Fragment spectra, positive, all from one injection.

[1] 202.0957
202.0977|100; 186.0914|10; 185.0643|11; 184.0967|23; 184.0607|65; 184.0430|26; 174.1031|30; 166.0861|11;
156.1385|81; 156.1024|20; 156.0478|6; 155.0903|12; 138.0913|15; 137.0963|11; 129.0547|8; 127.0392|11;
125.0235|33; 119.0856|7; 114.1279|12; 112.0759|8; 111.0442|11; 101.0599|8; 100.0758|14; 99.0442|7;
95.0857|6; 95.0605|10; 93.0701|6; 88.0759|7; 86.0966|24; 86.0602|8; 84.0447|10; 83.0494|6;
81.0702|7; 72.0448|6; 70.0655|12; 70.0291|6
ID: Low-mass fragments fit 156.1024 C8H14NO2+, 137.0963 C9H13O+, 127.0392 C6H7O3+, 119.0856 C9H11+, 112.0759 C6H10NO+, 100.0758 C5H10NO+, 95.0857 C7H11+, 95.0605 C5H7N2+, 93.0701 C7H9+, 86.0966 C5H12N+, 86.0602 C4H8NO+, 84.0447 C4H6NO+, 83.0494 C5H7O+, 81.0702 C6H9+, 72.0448 C3H6NO+, 70.0655 C4H8N+, 70.0291 C3H4NO+. It comes off at 0.7 min.

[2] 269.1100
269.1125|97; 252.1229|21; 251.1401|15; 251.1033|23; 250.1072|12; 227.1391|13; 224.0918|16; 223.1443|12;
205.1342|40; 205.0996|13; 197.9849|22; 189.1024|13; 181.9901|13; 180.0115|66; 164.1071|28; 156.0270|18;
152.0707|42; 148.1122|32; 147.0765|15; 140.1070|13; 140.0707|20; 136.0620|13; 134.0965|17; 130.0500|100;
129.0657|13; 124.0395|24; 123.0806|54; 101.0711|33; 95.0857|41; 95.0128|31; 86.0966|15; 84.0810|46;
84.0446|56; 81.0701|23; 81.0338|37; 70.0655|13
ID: Low-mass fragments fit 147.0765 C5H11N2O3+, 136.0620 C5H6N5+, 130.0500 C5H8NO3+, 129.0657 C5H9N2O2+, 101.0711 C4H9N2O+, 86.0966 C5H12N+, 84.0810 C5H10N+, 84.0446 C4H6NO+, 81.0701 C6H9+, 81.0338 C5H5O+, 70.0655 C4H8N+. It comes off at 0.7 min.

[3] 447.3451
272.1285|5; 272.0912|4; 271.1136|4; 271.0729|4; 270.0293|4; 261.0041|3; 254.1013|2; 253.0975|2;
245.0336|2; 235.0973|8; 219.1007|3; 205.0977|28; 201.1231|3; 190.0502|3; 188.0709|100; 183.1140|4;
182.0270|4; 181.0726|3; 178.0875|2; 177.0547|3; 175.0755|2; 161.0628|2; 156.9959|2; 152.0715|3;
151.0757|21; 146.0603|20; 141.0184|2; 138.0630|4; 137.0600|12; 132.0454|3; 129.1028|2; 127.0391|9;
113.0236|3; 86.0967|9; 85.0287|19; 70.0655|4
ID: Tentative composition C28H47O4+. This scan alone may not settle the call. Much of the strong signal is not assigned to this ion. It comes off at 1.0 min.

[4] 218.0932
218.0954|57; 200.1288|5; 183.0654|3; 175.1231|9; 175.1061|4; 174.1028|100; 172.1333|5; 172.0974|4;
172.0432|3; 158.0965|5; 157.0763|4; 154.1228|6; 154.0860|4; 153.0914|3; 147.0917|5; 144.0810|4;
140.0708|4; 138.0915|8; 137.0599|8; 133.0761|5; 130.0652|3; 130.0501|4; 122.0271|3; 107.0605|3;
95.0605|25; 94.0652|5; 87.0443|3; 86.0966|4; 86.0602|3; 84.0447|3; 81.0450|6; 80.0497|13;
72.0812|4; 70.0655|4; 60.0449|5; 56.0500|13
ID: Mass differences fit CO2 to 174.1028. Low-mass fragments fit 154.1228 C9H16NO+, 147.0917 C9H11N2+, 138.0915 C8H12NO+, 133.0761 C8H9N2+, 95.0605 C5H7N2+, 81.0450 C4H5N2+, 80.0497 C5H6N+, 60.0449 C2H6NO+, 56.0500 C3H6N+. Candidate ion formulas, none certain: C11H12N3O2+, score 0.15. It comes off at 0.9 min.

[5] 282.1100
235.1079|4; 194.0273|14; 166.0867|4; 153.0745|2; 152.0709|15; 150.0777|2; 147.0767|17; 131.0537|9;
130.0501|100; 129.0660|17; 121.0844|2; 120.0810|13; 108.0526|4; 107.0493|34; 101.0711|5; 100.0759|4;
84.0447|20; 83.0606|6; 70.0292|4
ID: Low-mass fragments fit 152.0709 C8H10NO2+, 147.0767 C5H11N2O3+, 130.0501 C5H8NO3+, 129.0660 C5H9N2O2+, 120.0810 C8H10N+, 107.0493 C7H7O+, 84.0447 C4H6NO+, 83.0606 C4H7N2+. It comes off at 0.6 min.

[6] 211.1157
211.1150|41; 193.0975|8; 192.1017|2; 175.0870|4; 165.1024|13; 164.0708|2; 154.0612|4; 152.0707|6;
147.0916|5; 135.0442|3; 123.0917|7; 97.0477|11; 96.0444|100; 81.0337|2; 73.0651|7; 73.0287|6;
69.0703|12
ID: Tentative composition C11H16NO3+. What was isolated is the M+1 isotope of that ion. It comes off at 1.4 min.

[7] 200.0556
182.1178|6; 182.1005|3; 182.0814|13; 182.0452|12 C8H8NO4+ (loss of H2O); 181.0975|15; 170.1180|3; 164.1072|3; 164.0902|5;
164.0708|2; 163.0869|24; 157.0974|5; 155.0811|3; 154.0864|17; 154.0502|9 C7H8NO3+ (loss of CH2O2); 151.0869|2; 145.0764|2;
140.0708|14; 139.0867|3; 137.0710|2; 136.0750|6; 136.0395|3; 135.0917|10; 133.0760|2; 128.1072|12;
126.0268|2; 125.0235|100 C6H5O3+ (loss of C2H5NO2); 121.0762|13; 109.0762|2; 97.0286|2; 84.0446|3; 72.0812|2; 69.0339|5 C4H5O+
ID: Likely formula C8H9NO5 ([M+H]+, ion C8H10NO5+). This scan alone may not settle the call. It comes off at 0.5 min.
Ranked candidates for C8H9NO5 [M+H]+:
  5-(Hydroxymethyl-2-furoyl)glycine, O=C(O)CNC(=O)c1ccc(CO)o1 35%
  4-(carboxymethylamino)-6-oxohexa-2,4-dienoic acid, O=CC=C(C=CC(=O)O)NCC(=O)O 3%
  other 62%

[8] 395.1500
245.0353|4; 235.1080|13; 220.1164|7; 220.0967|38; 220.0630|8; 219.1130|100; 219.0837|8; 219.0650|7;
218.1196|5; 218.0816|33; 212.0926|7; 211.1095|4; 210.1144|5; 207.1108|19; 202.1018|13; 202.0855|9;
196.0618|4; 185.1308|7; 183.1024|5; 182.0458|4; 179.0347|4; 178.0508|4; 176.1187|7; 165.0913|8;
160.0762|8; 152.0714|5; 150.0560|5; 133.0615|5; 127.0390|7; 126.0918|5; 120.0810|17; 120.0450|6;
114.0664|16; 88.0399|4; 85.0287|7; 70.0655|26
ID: Low-mass fragments fit 120.0810 C8H10N+, 114.0664 C4H8N3O+, 85.0287 C4H5O2+, 70.0655 C4H8N+. Candidate ion formulas, none certain: C16H23N6O4S+, score 0.23. It comes off at 0.7 min.

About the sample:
Species: Homo sapiens
Mass spectrometer: Q Exactive
Run details: extract: methanol; material: urine; method: C18 positive ESI, Q Exactive; clinical group: healthy
Project: Amerindians UrbanizationGradient
